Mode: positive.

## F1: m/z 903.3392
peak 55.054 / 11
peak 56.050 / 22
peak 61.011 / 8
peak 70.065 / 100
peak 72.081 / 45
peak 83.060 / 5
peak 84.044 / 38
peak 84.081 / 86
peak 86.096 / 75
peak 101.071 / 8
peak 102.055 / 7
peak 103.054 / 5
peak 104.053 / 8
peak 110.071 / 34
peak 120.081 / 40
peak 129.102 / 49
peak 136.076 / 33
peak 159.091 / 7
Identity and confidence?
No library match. No formula scored well. Fragments with one fitting formula: 159.091 C10H11N2+, 136.076 C8H10NO+, 110.071 C5H8N3+, 103.054 C8H7+, 102.055 C4H8NO2+, 101.071 C4H9N2O+, 86.096 C5H12N+, 84.081 C5H10N+, 84.044 C4H6NO+, 83.060 C4H7N2+, 72.081 C4H10N+, 70.065 C4H8N+, 56.050 C3H6N+, 55.054 C4H7+. Often a marker: 136.076 (tyrosine immonium), 110.071 (histidine immonium), 86.096 (leucine or isoleucine immonium); isomers are possible. tR 5.0 min.

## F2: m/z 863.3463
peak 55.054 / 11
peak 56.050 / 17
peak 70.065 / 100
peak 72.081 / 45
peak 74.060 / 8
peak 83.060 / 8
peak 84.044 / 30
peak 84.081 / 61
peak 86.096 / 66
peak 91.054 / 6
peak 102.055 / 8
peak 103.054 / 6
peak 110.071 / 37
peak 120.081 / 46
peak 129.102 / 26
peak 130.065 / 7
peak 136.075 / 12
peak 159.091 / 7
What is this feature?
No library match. No formula scored well. Fragments with one fitting formula: 159.091 C10H11N2+, 136.075 C8H10NO+, 130.065 C9H8N+, 110.071 C5H8N3+, 103.054 C8H7+, 102.055 C4H8NO2+, 91.054 C7H7+, 86.096 C5H12N+, 84.081 C5H10N+, 84.044 C4H6NO+, 83.060 C4H7N2+, 74.060 C3H8NO+, 72.081 C4H10N+, 70.065 C4H8N+, 56.050 C3H6N+, 55.054 C4H7+. Often a marker: 110.071 (histidine immonium), 86.096 (leucine or isoleucine immonium), 84.081 (lysine or pipecolate immonium); isomers are possible. tR 5.1 min.

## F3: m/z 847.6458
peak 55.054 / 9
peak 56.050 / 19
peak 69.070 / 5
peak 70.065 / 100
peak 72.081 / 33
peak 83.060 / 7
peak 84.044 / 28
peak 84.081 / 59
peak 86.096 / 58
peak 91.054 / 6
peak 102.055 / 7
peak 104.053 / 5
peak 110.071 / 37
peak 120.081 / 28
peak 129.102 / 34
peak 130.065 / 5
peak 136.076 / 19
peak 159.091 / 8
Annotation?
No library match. No formula scored well. Fragments with one fitting formula: 159.091 C10H11N2+, 136.076 C8H10NO+, 130.065 C9H8N+, 110.071 C5H8N3+, 102.055 C4H8NO2+, 91.054 C7H7+, 86.096 C5H12N+, 84.081 C5H10N+, 84.044 C4H6NO+, 83.060 C4H7N2+, 72.081 C4H10N+, 70.065 C4H8N+, 69.070 C5H9+, 56.050 C3H6N+, 55.054 C4H7+. Often a marker: 136.076 (tyrosine immonium), 110.071 (histidine immonium), 86.096 (leucine or isoleucine immonium); isomers are possible. tR 5.0 min.

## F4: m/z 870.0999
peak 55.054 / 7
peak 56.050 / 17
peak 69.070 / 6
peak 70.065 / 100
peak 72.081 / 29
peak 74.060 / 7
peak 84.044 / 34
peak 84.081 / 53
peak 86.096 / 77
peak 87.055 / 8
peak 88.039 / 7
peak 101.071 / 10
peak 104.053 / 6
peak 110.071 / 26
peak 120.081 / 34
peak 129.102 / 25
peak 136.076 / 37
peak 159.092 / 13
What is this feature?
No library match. No formula scored well. Fragments with one fitting formula: 159.092 C10H11N2+, 136.076 C8H10NO+, 110.071 C5H8N3+, 101.071 C4H9N2O+, 88.039 C3H6NO2+, 87.055 C3H7N2O+, 86.096 C5H12N+, 84.081 C5H10N+, 84.044 C4H6NO+, 74.060 C3H8NO+, 72.081 C4H10N+, 70.065 C4H8N+, 69.070 C5H9+, 56.050 C3H6N+, 55.054 C4H7+. Often a marker: 136.076 (tyrosine immonium), 110.071 (histidine immonium), 86.096 (leucine or isoleucine immonium); isomers are possible. tR 5.0 min.

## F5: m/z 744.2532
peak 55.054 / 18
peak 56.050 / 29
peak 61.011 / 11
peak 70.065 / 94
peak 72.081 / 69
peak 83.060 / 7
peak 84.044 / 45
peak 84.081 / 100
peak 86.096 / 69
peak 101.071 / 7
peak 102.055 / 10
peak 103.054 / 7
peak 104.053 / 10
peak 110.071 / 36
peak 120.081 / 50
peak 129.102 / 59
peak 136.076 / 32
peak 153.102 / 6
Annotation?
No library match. No formula scored well. Fragments with one fitting formula: 153.102 C8H13N2O+, 136.076 C8H10NO+, 110.071 C5H8N3+, 103.054 C8H7+, 102.055 C4H8NO2+, 101.071 C4H9N2O+, 86.096 C5H12N+, 84.081 C5H10N+, 84.044 C4H6NO+, 83.060 C4H7N2+, 72.081 C4H10N+, 70.065 C4H8N+, 56.050 C3H6N+, 55.054 C4H7+. Often a marker: 136.076 (tyrosine immonium), 110.071 (histidine immonium), 86.096 (leucine or isoleucine immonium); isomers are possible. tR 5.0 min.

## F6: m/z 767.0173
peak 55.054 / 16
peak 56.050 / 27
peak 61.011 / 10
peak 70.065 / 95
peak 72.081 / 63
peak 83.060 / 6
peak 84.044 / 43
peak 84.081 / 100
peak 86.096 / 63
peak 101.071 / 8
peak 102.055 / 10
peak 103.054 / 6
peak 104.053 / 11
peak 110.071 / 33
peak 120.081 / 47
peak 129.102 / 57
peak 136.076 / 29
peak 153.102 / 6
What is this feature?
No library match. No formula scored well. Fragments with one fitting formula: 153.102 C8H13N2O+, 136.076 C8H10NO+, 110.071 C5H8N3+, 103.054 C8H7+, 102.055 C4H8NO2+, 101.071 C4H9N2O+, 86.096 C5H12N+, 84.081 C5H10N+, 84.044 C4H6NO+, 83.060 C4H7N2+, 72.081 C4H10N+, 70.065 C4H8N+, 56.050 C3H6N+, 55.054 C4H7+. Often a marker: 136.076 (tyrosine immonium), 110.071 (histidine immonium), 86.096 (leucine or isoleucine immonium); isomers are possible. tR 5.0 min.

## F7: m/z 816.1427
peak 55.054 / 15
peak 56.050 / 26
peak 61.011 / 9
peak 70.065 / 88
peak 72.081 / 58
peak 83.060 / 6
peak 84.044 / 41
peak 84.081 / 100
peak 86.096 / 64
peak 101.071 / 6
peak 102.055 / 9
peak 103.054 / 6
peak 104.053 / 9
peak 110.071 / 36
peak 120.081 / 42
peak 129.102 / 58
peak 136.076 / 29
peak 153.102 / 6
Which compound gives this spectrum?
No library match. No formula scored well. Fragments with one fitting formula: 153.102 C8H13N2O+, 136.076 C8H10NO+, 110.071 C5H8N3+, 103.054 C8H7+, 102.055 C4H8NO2+, 101.071 C4H9N2O+, 86.096 C5H12N+, 84.081 C5H10N+, 84.044 C4H6NO+, 83.060 C4H7N2+, 72.081 C4H10N+, 70.065 C4H8N+, 56.050 C3H6N+, 55.054 C4H7+. Often a marker: 136.076 (tyrosine immonium), 110.071 (histidine immonium), 86.096 (leucine or isoleucine immonium); isomers are possible. tR 5.0 min.

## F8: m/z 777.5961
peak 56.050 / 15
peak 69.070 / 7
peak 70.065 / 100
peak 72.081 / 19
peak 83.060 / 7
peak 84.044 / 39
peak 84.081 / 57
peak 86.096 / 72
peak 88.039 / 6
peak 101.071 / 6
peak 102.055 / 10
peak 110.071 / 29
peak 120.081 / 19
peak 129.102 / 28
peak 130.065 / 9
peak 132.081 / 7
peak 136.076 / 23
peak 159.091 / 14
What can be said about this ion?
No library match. No formula scored well. Fragments with one fitting formula: 159.091 C10H11N2+, 136.076 C8H10NO+, 132.081 C9H10N+, 130.065 C9H8N+, 110.071 C5H8N3+, 102.055 C4H8NO2+, 101.071 C4H9N2O+, 88.039 C3H6NO2+, 86.096 C5H12N+, 84.081 C5H10N+, 84.044 C4H6NO+, 83.060 C4H7N2+, 72.081 C4H10N+, 70.065 C4H8N+, 69.070 C5H9+, 56.050 C3H6N+. Often a marker: 136.076 (tyrosine immonium), 110.071 (histidine immonium), 86.096 (leucine or isoleucine immonium); isomers are possible. tR 5.0 min.

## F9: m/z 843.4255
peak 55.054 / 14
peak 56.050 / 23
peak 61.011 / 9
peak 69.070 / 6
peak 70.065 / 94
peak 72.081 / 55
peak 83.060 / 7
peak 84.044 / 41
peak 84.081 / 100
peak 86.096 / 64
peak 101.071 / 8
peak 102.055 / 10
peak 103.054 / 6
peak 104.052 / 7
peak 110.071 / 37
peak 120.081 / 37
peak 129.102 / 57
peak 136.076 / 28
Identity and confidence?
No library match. No formula scored well. Fragments with one fitting formula: 136.076 C8H10NO+, 110.071 C5H8N3+, 103.054 C8H7+, 102.055 C4H8NO2+, 101.071 C4H9N2O+, 86.096 C5H12N+, 84.081 C5H10N+, 84.044 C4H6NO+, 83.060 C4H7N2+, 72.081 C4H10N+, 70.065 C4H8N+, 69.070 C5H9+, 56.050 C3H6N+, 55.054 C4H7+. Often a marker: 136.076 (tyrosine immonium), 110.071 (histidine immonium), 86.096 (leucine or isoleucine immonium); isomers are possible. tR 5.1 min.

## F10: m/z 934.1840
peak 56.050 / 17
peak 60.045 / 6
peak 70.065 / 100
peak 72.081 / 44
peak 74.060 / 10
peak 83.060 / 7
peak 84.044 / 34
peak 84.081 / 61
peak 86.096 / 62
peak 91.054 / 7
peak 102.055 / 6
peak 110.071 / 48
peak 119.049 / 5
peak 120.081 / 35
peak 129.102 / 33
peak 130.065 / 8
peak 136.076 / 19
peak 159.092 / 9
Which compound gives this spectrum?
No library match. No formula scored well. Fragments with one fitting formula: 159.092 C10H11N2+, 136.076 C8H10NO+, 130.065 C9H8N+, 110.071 C5H8N3+, 102.055 C4H8NO2+, 91.054 C7H7+, 86.096 C5H12N+, 84.081 C5H10N+, 84.044 C4H6NO+, 83.060 C4H7N2+, 74.060 C3H8NO+, 72.081 C4H10N+, 70.065 C4H8N+, 60.045 C2H6NO+, 56.050 C3H6N+. Often a marker: 136.076 (tyrosine immonium), 110.071 (histidine immonium), 86.096 (leucine or isoleucine immonium); isomers are possible. tR 5.0 min.

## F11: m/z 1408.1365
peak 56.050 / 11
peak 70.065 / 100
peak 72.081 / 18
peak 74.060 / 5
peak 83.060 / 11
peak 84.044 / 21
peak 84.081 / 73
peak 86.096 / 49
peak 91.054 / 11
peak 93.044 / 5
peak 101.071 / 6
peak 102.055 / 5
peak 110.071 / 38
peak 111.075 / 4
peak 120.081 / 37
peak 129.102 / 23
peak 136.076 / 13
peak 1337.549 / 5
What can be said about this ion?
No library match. No formula scored well. Fragments with one fitting formula: 136.076 C8H10NO+, 110.071 C5H8N3+, 102.055 C4H8NO2+, 101.071 C4H9N2O+, 91.054 C7H7+, 86.096 C5H12N+, 84.081 C5H10N+, 84.044 C4H6NO+, 83.060 C4H7N2+, 72.081 C4H10N+, 70.065 C4H8N+, 56.050 C3H6N+. Often a marker: 110.071 (histidine immonium), 86.096 (leucine or isoleucine immonium), 84.081 (lysine or pipecolate immonium); isomers are possible. tR 5.1 min.

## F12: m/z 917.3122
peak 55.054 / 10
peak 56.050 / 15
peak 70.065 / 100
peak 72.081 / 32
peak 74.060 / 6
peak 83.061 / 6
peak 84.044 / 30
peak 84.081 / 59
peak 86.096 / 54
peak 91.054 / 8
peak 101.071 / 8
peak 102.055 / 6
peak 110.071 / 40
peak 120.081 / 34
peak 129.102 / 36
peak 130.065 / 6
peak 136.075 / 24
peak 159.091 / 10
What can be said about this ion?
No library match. No formula scored well. Fragments with one fitting formula: 159.091 C10H11N2+, 136.075 C8H10NO+, 130.065 C9H8N+, 110.071 C5H8N3+, 102.055 C4H8NO2+, 101.071 C4H9N2O+, 91.054 C7H7+, 86.096 C5H12N+, 84.081 C5H10N+, 84.044 C4H6NO+, 83.061 C4H7N2+, 74.060 C3H8NO+, 72.081 C4H10N+, 70.065 C4H8N+, 56.050 C3H6N+, 55.054 C4H7+. Often a marker: 136.075 (tyrosine immonium), 110.071 (histidine immonium), 86.096 (leucine or isoleucine immonium); isomers are possible. tR 5.0 min.

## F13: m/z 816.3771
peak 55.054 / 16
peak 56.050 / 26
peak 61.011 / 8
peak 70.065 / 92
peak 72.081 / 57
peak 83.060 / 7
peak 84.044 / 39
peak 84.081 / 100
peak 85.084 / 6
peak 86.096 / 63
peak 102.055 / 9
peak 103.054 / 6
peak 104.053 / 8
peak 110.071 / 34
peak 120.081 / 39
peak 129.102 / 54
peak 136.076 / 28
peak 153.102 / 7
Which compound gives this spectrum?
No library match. No formula scored well. Fragments with one fitting formula: 153.102 C8H13N2O+, 136.076 C8H10NO+, 110.071 C5H8N3+, 103.054 C8H7+, 102.055 C4H8NO2+, 86.096 C5H12N+, 84.081 C5H10N+, 84.044 C4H6NO+, 83.060 C4H7N2+, 72.081 C4H10N+, 70.065 C4H8N+, 56.050 C3H6N+, 55.054 C4H7+. Often a marker: 136.076 (tyrosine immonium), 110.071 (histidine immonium), 86.096 (leucine or isoleucine immonium); isomers are possible. tR 5.0 min.

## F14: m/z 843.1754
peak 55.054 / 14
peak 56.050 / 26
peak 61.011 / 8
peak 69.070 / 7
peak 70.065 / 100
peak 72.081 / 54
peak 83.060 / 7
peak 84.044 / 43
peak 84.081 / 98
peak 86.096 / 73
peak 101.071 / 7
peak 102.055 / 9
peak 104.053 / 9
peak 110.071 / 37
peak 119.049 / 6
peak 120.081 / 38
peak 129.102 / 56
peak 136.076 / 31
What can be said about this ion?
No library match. No formula scored well. Fragments with one fitting formula: 136.076 C8H10NO+, 110.071 C5H8N3+, 102.055 C4H8NO2+, 101.071 C4H9N2O+, 86.096 C5H12N+, 84.081 C5H10N+, 84.044 C4H6NO+, 83.060 C4H7N2+, 72.081 C4H10N+, 70.065 C4H8N+, 69.070 C5H9+, 56.050 C3H6N+, 55.054 C4H7+. Often a marker: 136.076 (tyrosine immonium), 110.071 (histidine immonium), 86.096 (leucine or isoleucine immonium); isomers are possible. tR 5.0 min.

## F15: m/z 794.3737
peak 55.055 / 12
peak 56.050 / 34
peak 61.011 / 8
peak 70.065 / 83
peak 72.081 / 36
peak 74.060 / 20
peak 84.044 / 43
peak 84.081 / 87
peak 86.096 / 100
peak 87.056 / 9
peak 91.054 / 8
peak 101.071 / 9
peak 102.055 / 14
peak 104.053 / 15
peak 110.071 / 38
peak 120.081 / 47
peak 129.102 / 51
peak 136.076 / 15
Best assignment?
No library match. No formula scored well. Fragments with one fitting formula: 136.076 C8H10NO+, 110.071 C5H8N3+, 102.055 C4H8NO2+, 101.071 C4H9N2O+, 91.054 C7H7+, 87.056 C3H7N2O+, 86.096 C5H12N+, 84.081 C5H10N+, 84.044 C4H6NO+, 74.060 C3H8NO+, 72.081 C4H10N+, 70.065 C4H8N+, 56.050 C3H6N+, 55.055 C4H7+. Often a marker: 110.071 (histidine immonium), 86.096 (leucine or isoleucine immonium), 84.081 (lysine or pipecolate immonium); isomers are possible. tR 5.1 min.

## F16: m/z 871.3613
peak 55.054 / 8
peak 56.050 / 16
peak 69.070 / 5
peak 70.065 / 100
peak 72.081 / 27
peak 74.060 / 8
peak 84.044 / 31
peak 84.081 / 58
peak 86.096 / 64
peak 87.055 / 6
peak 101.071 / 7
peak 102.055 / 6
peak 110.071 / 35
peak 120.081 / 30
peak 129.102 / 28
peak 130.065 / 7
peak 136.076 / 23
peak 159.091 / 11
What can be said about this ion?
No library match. No formula scored well. Fragments with one fitting formula: 159.091 C10H11N2+, 136.076 C8H10NO+, 130.065 C9H8N+, 110.071 C5H8N3+, 102.055 C4H8NO2+, 101.071 C4H9N2O+, 87.055 C3H7N2O+, 86.096 C5H12N+, 84.081 C5H10N+, 84.044 C4H6NO+, 74.060 C3H8NO+, 72.081 C4H10N+, 70.065 C4H8N+, 69.070 C5H9+, 56.050 C3H6N+, 55.054 C4H7+. Often a marker: 136.076 (tyrosine immonium), 110.071 (histidine immonium), 86.096 (leucine or isoleucine immonium); isomers are possible. tR 5.1 min.

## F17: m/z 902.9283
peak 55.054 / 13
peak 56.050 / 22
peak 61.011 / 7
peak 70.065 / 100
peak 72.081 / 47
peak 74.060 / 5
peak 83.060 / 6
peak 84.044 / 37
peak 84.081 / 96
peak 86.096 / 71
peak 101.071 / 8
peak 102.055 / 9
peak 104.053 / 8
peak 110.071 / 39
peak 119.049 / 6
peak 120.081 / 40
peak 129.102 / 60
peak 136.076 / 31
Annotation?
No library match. No formula scored well. Fragments with one fitting formula: 136.076 C8H10NO+, 110.071 C5H8N3+, 102.055 C4H8NO2+, 101.071 C4H9N2O+, 86.096 C5H12N+, 84.081 C5H10N+, 84.044 C4H6NO+, 83.060 C4H7N2+, 74.060 C3H8NO+, 72.081 C4H10N+, 70.065 C4H8N+, 56.050 C3H6N+, 55.054 C4H7+. Often a marker: 136.076 (tyrosine immonium), 110.071 (histidine immonium), 86.096 (leucine or isoleucine immonium); isomers are possible. tR 5.0 min.

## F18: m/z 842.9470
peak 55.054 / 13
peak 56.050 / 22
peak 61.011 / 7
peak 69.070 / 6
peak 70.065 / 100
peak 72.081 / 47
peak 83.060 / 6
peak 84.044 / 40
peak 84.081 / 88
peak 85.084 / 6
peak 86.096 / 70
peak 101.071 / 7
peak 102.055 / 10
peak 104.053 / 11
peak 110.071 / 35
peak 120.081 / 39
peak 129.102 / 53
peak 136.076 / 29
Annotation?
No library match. No formula scored well. Fragments with one fitting formula: 136.076 C8H10NO+, 110.071 C5H8N3+, 102.055 C4H8NO2+, 101.071 C4H9N2O+, 86.096 C5H12N+, 84.081 C5H10N+, 84.044 C4H6NO+, 83.060 C4H7N2+, 72.081 C4H10N+, 70.065 C4H8N+, 69.070 C5H9+, 56.050 C3H6N+, 55.054 C4H7+. Often a marker: 136.076 (tyrosine immonium), 110.071 (histidine immonium), 86.096 (leucine or isoleucine immonium); isomers are possible. tR 5.0 min.

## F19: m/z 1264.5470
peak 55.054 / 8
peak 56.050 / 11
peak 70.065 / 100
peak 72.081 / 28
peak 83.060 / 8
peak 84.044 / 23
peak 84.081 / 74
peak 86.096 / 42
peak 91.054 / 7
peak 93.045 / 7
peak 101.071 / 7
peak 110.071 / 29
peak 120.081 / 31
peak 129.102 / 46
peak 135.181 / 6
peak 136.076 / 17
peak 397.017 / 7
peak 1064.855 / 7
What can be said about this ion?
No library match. No formula scored well. Fragments with one fitting formula: 136.076 C8H10NO+, 110.071 C5H8N3+, 101.071 C4H9N2O+, 93.045 C5H5N2+, 91.054 C7H7+, 86.096 C5H12N+, 84.081 C5H10N+, 84.044 C4H6NO+, 83.060 C4H7N2+, 72.081 C4H10N+, 70.065 C4H8N+, 56.050 C3H6N+, 55.054 C4H7+. Often a marker: 136.076 (tyrosine immonium), 110.071 (histidine immonium), 86.096 (leucine or isoleucine immonium); isomers are possible. tR 5.1 min.

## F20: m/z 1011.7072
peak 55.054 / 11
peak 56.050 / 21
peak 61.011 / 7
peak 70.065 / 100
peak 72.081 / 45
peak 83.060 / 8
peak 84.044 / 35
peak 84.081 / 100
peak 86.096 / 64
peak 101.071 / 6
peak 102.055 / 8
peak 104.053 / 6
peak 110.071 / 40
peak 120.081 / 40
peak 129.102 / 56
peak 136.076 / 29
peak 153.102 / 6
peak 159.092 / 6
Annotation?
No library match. No formula scored well. Fragments with one fitting formula: 159.092 C10H11N2+, 153.102 C8H13N2O+, 136.076 C8H10NO+, 110.071 C5H8N3+, 102.055 C4H8NO2+, 101.071 C4H9N2O+, 86.096 C5H12N+, 84.081 C5H10N+, 84.044 C4H6NO+, 83.060 C4H7N2+, 72.081 C4H10N+, 70.065 C4H8N+, 56.050 C3H6N+, 55.054 C4H7+. Often a marker: 136.076 (tyrosine immonium), 110.071 (histidine immonium), 86.096 (leucine or isoleucine immonium); isomers are possible. tR 5.0 min.

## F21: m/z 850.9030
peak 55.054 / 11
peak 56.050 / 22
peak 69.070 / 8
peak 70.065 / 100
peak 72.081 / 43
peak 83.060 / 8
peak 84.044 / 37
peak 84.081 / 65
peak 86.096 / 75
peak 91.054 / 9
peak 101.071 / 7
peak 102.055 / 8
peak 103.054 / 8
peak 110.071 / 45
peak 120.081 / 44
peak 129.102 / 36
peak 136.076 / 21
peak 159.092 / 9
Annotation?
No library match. No formula scored well. Fragments with one fitting formula: 159.092 C10H11N2+, 136.076 C8H10NO+, 110.071 C5H8N3+, 103.054 C8H7+, 102.055 C4H8NO2+, 101.071 C4H9N2O+, 91.054 C7H7+, 86.096 C5H12N+, 84.081 C5H10N+, 84.044 C4H6NO+, 83.060 C4H7N2+, 72.081 C4H10N+, 70.065 C4H8N+, 69.070 C5H9+, 56.050 C3H6N+, 55.054 C4H7+. Often a marker: 136.076 (tyrosine immonium), 110.071 (histidine immonium), 86.096 (leucine or isoleucine immonium); isomers are possible. tR 5.0 min.

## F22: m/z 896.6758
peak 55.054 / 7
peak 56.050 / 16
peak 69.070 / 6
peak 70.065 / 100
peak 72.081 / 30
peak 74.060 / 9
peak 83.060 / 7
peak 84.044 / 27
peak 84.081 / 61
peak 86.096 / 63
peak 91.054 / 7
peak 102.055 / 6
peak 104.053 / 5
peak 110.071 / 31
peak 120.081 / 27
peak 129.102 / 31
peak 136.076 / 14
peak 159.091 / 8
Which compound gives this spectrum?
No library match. No formula scored well. Fragments with one fitting formula: 159.091 C10H11N2+, 136.076 C8H10NO+, 110.071 C5H8N3+, 102.055 C4H8NO2+, 91.054 C7H7+, 86.096 C5H12N+, 84.081 C5H10N+, 84.044 C4H6NO+, 83.060 C4H7N2+, 74.060 C3H8NO+, 72.081 C4H10N+, 70.065 C4H8N+, 69.070 C5H9+, 56.050 C3H6N+, 55.054 C4H7+. Often a marker: 110.071 (histidine immonium), 86.096 (leucine or isoleucine immonium), 84.081 (lysine or pipecolate immonium); isomers are possible. tR 5.0 min.

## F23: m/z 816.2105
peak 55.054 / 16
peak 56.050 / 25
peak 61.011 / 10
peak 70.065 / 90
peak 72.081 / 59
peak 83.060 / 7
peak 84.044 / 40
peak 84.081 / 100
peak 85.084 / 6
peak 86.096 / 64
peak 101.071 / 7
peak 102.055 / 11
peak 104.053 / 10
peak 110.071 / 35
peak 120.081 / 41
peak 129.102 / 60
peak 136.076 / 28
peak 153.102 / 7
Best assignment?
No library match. No formula scored well. Fragments with one fitting formula: 153.102 C8H13N2O+, 136.076 C8H10NO+, 110.071 C5H8N3+, 102.055 C4H8NO2+, 101.071 C4H9N2O+, 86.096 C5H12N+, 84.081 C5H10N+, 84.044 C4H6NO+, 83.060 C4H7N2+, 72.081 C4H10N+, 70.065 C4H8N+, 56.050 C3H6N+, 55.054 C4H7+. Often a marker: 136.076 (tyrosine immonium), 110.071 (histidine immonium), 86.096 (leucine or isoleucine immonium); isomers are possible. tR 5.0 min.

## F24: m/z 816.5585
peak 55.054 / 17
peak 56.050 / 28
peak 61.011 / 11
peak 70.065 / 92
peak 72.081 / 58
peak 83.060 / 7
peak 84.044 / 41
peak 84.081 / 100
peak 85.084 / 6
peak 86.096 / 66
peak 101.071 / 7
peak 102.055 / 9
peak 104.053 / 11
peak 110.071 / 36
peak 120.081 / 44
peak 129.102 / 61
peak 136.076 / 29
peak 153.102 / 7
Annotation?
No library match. No formula scored well. Fragments with one fitting formula: 153.102 C8H13N2O+, 136.076 C8H10NO+, 110.071 C5H8N3+, 102.055 C4H8NO2+, 101.071 C4H9N2O+, 86.096 C5H12N+, 84.081 C5H10N+, 84.044 C4H6NO+, 83.060 C4H7N2+, 72.081 C4H10N+, 70.065 C4H8N+, 56.050 C3H6N+, 55.054 C4H7+. Often a marker: 136.076 (tyrosine immonium), 110.071 (histidine immonium), 86.096 (leucine or isoleucine immonium); isomers are possible. tR 5.0 min.

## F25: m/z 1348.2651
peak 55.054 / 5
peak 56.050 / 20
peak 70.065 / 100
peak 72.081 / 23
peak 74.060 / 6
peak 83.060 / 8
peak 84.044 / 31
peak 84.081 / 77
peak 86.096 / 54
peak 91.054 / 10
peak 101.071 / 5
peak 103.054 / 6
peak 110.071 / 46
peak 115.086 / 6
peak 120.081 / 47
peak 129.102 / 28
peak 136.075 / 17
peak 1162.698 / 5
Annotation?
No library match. No formula scored well. Fragments with one fitting formula: 136.075 C8H10NO+, 115.086 C5H11N2O+, 110.071 C5H8N3+, 103.054 C8H7+, 101.071 C4H9N2O+, 91.054 C7H7+, 86.096 C5H12N+, 84.081 C5H10N+, 84.044 C4H6NO+, 83.060 C4H7N2+, 74.060 C3H8NO+, 72.081 C4H10N+, 70.065 C4H8N+, 56.050 C3H6N+, 55.054 C4H7+. Often a marker: 136.075 (tyrosine immonium), 110.071 (histidine immonium), 86.096 (leucine or isoleucine immonium); isomers are possible. tR 5.1 min.

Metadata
Source: Mus musculus
Acquired on: Q Exactive
Material: liver
Extract: 70% methanol
Study: BAAT knockout mouse metabolome
